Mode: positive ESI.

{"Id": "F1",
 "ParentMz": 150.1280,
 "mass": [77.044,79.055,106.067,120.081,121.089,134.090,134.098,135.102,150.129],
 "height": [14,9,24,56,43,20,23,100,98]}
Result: Ion formula C10H16N+; adduct and structure open. A better scan would help confirm this. Elutes at 10.7 min.

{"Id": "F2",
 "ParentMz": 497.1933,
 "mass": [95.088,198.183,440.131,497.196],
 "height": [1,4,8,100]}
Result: Ion formula C29H30NaO6+; adduct and structure open. Another ion of the same compound would help confirm this. Elutes at 10.7 min.

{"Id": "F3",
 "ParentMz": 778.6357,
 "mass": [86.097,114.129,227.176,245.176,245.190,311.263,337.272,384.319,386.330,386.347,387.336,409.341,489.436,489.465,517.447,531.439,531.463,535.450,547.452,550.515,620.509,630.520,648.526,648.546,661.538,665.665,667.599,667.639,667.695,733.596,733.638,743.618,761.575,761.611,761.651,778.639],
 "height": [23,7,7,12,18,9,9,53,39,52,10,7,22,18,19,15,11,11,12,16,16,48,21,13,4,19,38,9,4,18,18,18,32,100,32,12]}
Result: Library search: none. No formula scored well. Mass differences fit NH3 to 761.611. Low-mass fragments fit 86.097 C5H12N+. Elutes at 10.6 min.

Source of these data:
Source given for the study: unidentified soil organisms
Mass spectrometer: TripleTOF 5600
Sample: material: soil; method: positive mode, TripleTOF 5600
Data set: Nitrogen deposition soil samples
